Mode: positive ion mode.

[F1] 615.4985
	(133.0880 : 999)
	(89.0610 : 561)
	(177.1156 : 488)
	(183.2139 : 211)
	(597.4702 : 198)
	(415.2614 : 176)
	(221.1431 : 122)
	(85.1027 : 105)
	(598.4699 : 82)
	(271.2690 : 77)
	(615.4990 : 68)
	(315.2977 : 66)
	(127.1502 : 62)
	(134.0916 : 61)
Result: Fragments with one fitting formula: 127.1502 C9H19+, 89.0610 C4H9O2+, 85.1027 C6H13+. Commonly read as 89.0610 (polyethylene glycol unit), though other structures fit. No confident formula. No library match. Retention 7.6 min.

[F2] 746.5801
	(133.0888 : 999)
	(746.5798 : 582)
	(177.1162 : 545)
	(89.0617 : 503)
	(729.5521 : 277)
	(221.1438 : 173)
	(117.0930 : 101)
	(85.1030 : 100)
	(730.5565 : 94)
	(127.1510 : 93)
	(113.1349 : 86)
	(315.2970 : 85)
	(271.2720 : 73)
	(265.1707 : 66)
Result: Neutral losses: NH3 to 729.5521. Fragments with one fitting formula: 117.0930 C6H13O2+, 89.0617 C4H9O2+, 85.1030 C6H13+. Commonly read as 89.0617 (polyethylene glycol unit), though other structures fit. No confident formula. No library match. Retention 7.3 min.

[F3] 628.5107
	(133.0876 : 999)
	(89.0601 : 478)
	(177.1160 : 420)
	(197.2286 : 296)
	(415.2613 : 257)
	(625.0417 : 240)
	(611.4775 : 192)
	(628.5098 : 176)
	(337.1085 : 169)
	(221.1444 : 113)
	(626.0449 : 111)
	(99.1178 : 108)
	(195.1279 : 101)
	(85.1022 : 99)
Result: Neutral losses: NH3 to 611.4775. Fragments with one fitting formula: 99.1178 C7H15+, 89.0601 C4H9O2+, 85.1022 C6H13+. Commonly read as 89.0601 (polyethylene glycol unit), though other structures fit. No confident formula. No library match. Retention 7.9 min.

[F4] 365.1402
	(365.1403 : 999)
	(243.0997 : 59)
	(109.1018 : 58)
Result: Tentative composition C20H22NaO5+. A better scan would help confirm this. Retention 8.7 min.
Peaks: m/z 109.1018 C8H13+ | m/z 365.1403 precursor

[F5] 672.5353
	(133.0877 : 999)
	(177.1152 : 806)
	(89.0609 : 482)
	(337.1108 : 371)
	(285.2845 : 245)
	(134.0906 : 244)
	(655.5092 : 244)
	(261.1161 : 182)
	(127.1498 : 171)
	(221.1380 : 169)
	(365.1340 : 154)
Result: Tentative composition C34H74NO11+. A better scan would help confirm this. Retention 8.0 min.
Peaks: m/z 89.0609 C4H9O2+ | m/z 127.1498 C9H19+ | m/z 133.0877 C6H13O3+ | m/z 221.1380 C10H21O5+

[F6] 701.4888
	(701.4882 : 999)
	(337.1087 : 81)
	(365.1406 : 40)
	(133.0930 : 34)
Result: Tentative composition C36H70NaO11+. A better scan would help confirm this. Retention 8.5 min.

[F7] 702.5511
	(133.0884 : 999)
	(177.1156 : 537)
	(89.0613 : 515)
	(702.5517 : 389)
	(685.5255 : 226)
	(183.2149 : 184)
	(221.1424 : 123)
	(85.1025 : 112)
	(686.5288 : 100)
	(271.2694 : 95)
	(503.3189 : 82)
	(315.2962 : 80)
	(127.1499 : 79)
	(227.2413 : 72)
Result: Neutral losses: NH3 to 685.5255. Fragments with one fitting formula: 127.1499 C9H19+, 89.0613 C4H9O2+, 85.1025 C6H13+. Commonly read as 89.0613 (polyethylene glycol unit), though other structures fit. No confident formula. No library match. Retention 7.4 min.

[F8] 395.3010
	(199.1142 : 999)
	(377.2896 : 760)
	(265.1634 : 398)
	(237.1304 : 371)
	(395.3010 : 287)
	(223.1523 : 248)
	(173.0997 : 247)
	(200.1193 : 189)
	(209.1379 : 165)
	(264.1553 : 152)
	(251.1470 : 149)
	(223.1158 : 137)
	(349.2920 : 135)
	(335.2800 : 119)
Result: Neutral losses: H2O to 377.2896, CH2O2 to 349.2920, C2H4O2 to 335.2800. No confident formula. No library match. Retention 8.1 min.

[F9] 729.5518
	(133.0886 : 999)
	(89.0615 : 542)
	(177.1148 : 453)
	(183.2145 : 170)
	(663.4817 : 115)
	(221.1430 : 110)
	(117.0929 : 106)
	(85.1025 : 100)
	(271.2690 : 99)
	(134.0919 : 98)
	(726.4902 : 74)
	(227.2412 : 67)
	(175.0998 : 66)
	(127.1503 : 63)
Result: Fragments with one fitting formula: 117.0929 C6H13O2+, 89.0615 C4H9O2+, 85.1025 C6H13+. Commonly read as 89.0615 (polyethylene glycol unit), though other structures fit. No confident formula. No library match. Retention 7.4 min.

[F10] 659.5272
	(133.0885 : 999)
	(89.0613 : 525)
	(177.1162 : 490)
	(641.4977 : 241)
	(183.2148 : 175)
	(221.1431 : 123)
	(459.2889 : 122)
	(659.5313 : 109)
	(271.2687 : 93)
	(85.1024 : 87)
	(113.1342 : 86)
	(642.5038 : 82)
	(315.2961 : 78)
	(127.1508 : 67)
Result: Tentative composition C39H72NaO6+. The call may need more than this one scan. Some main peaks are unassigned, so the spectrum may be mixed. Retention 7.5 min.

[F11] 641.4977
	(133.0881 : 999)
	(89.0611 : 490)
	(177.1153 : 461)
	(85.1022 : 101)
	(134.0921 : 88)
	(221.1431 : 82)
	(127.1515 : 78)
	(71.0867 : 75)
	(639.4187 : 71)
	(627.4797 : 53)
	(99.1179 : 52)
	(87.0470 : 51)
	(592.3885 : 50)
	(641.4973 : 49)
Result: Fragments with one fitting formula: 99.1179 C7H15+, 89.0611 C4H9O2+, 85.1022 C6H13+, 71.0867 C5H11+. Commonly read as 89.0611 (polyethylene glycol unit), though other structures fit. No confident formula. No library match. Retention 7.3 min.

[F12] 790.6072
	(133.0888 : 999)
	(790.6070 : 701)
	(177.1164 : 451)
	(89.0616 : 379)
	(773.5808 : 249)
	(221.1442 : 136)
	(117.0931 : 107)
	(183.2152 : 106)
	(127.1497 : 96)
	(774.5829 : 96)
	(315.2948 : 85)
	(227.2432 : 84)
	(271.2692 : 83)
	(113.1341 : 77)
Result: Neutral losses: NH3 to 773.5808. Fragments with one fitting formula: 127.1497 C9H19+, 117.0931 C6H13O2+, 113.1341 C8H17+, 89.0616 C4H9O2+. Commonly read as 89.0616 (polyethylene glycol unit), though other structures fit. No confident formula. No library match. Retention 7.3 min.

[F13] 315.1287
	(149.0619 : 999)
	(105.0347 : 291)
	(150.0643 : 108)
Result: [M+H]+ of C18H18O5; probably Diethylene glycol dibenzoate, O=C(OCCOCCOC(=O)c1ccccc1)c1ccccc1 or a near isomer. Retention 8.0 min.
Possible structures for C18H18O5 [M+H]+ (probability): 45% Diethylene glycol dibenzoate, O=C(OCCOCCOC(=O)c1ccccc1)c1ccccc1 | 55% other
Peaks: m/z 105.0347 C7H5O+ | m/z 149.0619 C9H9O2+

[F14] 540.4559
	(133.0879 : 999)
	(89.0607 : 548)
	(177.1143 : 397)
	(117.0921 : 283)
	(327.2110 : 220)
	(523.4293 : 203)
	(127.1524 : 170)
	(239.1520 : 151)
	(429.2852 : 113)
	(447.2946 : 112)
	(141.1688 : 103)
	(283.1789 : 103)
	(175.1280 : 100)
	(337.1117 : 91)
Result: Tentative composition C28H62NO8+. A better scan would help confirm this. Retention 7.9 min.
Peaks: m/z 117.0921 C6H13O2+

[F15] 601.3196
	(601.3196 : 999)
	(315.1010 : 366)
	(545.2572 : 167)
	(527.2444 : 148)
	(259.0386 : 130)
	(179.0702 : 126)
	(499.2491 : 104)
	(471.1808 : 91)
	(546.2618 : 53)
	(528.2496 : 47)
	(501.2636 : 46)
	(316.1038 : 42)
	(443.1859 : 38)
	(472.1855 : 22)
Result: Tentative composition C28H51NaO10P+. A better scan would help confirm this. Retention 8.3 min.

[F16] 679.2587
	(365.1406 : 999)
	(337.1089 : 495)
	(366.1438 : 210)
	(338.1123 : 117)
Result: Ranked ion formulas (unconfirmed): C31H44NaO15+, score 0.09. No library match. Retention 8.6 min.

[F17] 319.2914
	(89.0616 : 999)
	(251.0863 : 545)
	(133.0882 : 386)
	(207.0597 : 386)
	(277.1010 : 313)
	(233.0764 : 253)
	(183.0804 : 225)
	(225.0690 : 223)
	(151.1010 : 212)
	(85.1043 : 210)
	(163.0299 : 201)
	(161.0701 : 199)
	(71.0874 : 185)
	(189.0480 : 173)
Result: Fragments with one fitting formula: 89.0616 C4H9O2+, 71.0874 C5H11+. Commonly read as 89.0616 (polyethylene glycol unit), though other structures fit. No confident formula. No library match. Retention 7.4 min.

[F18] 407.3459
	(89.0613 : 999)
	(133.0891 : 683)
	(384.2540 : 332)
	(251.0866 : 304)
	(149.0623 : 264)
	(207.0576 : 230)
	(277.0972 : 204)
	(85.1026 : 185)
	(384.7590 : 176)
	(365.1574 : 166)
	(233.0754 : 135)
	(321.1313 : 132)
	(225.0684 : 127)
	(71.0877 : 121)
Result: Fragments with one fitting formula: 89.0613 C4H9O2+, 85.1026 C6H13+. Commonly read as 89.0613 (polyethylene glycol unit), though other structures fit. No confident formula. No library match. Retention 7.4 min.

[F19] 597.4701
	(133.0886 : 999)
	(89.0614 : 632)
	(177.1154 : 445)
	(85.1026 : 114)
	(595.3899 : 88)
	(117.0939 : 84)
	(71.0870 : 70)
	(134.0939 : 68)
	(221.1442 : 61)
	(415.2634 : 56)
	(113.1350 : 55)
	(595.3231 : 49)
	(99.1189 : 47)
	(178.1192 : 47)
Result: Fragments with one fitting formula: 89.0614 C4H9O2+, 85.1026 C6H13+, 71.0870 C5H11+. Commonly read as 89.0614 (polyethylene glycol unit), though other structures fit. No confident formula. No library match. Retention 7.3 min.

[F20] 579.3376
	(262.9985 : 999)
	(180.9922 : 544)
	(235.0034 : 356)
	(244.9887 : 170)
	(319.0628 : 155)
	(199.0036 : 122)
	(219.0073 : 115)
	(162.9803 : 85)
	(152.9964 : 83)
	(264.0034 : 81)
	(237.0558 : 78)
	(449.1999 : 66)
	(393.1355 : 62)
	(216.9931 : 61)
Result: Tentative composition C28H52O10P+. A better scan would help confirm this. Retention 8.3 min.

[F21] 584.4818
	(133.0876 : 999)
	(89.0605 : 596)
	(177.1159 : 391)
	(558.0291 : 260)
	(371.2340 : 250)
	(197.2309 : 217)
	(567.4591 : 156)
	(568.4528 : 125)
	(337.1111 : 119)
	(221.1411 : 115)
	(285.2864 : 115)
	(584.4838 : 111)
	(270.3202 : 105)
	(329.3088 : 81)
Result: Tentative composition C30H66NO9+. A better scan would help confirm this. Retention 7.9 min.
Peaks: m/z 89.0605 C4H9O2+ | m/z 133.0876 C6H13O3+

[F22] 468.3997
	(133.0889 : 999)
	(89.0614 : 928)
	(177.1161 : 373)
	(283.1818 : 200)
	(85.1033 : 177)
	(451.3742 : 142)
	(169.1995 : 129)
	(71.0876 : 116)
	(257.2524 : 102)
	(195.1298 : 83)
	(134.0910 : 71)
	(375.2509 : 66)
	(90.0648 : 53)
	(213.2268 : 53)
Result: Neutral losses: NH3 to 451.3742. Fragments with one fitting formula: 89.0614 C4H9O2+. Commonly read as 89.0614 (polyethylene glycol unit), though other structures fit. No confident formula. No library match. Retention 7.4 min.

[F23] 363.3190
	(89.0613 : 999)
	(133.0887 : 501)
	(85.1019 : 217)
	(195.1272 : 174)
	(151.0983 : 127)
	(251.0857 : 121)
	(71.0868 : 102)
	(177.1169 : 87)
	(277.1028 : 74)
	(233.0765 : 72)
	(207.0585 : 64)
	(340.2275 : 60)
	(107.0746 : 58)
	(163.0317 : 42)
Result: Fragments with one fitting formula: 89.0613 C4H9O2+, 85.1019 C6H13+, 71.0868 C5H11+. Commonly read as 89.0613 (polyethylene glycol unit), though other structures fit. No confident formula. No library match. Retention 7.4 min.

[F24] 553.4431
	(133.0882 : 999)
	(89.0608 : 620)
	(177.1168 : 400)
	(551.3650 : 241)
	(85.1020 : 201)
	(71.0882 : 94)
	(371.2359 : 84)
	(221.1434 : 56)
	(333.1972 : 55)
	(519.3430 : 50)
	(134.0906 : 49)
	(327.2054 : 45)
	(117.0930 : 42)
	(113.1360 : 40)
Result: Tentative composition C28H61N2O8+. Another ion of the same compound would help confirm this. Retention 7.3 min.
Peaks: m/z 85.1020 C6H13+ | m/z 117.0930 C6H13O2+ | m/z 327.2054 C14H31O8+ | m/z 371.2359 C15H35N2O8+

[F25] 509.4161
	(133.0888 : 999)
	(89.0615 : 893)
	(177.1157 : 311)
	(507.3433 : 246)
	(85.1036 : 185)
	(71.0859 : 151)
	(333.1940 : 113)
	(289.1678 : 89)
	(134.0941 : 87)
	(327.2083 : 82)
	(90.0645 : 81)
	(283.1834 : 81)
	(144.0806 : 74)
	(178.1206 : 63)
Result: Fragments with one fitting formula: 89.0615 C4H9O2+, 71.0859 C5H11+. Commonly read as 89.0615 (polyethylene glycol unit), though other structures fit. No confident formula. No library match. Retention 7.3 min.

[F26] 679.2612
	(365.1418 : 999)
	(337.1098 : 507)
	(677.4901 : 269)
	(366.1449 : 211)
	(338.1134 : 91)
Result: Ranked ion formulas (unconfirmed): C33H43O15+, score 0.26. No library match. Retention 8.0 min.

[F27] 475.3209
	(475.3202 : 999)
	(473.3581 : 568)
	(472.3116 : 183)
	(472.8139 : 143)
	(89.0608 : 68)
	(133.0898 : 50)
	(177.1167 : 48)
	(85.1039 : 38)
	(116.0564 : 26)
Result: Tentative composition C27H43N2O5+. The call may need more than this one scan. Retention 7.2 min.

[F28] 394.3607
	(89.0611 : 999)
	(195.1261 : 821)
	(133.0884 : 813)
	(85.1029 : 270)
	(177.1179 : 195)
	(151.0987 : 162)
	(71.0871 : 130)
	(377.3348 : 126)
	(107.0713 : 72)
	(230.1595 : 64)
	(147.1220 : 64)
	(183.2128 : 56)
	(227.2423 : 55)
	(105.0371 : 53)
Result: Neutral losses: NH3 to 377.3348. Fragments with one fitting formula: 89.0611 C4H9O2+, 85.1029 C6H13+, 71.0871 C5H11+. Commonly read as 89.0611 (polyethylene glycol unit), though other structures fit. No confident formula. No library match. Retention 7.6 min.

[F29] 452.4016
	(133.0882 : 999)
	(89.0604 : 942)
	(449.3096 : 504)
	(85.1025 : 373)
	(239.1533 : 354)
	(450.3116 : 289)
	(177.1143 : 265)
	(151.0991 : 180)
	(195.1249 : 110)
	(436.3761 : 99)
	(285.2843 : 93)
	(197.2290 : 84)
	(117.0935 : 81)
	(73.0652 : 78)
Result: Tentative composition C24H54NO6+. A better scan would help confirm this. Retention 8.1 min.
Peaks: m/z 73.0652 C4H9O+ | m/z 85.1025 C6H13+ | m/z 195.1249 C8H19O5+ | m/z 197.2290 C14H29+

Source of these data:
Species: Homo sapiens
Mass spectrometer: maXis
Preparation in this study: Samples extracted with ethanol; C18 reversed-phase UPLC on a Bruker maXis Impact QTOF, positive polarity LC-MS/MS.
Material: feces
Clinical group: healthy late preterm infant
Method: C18 RP-UPLC maXis Impact positive mode
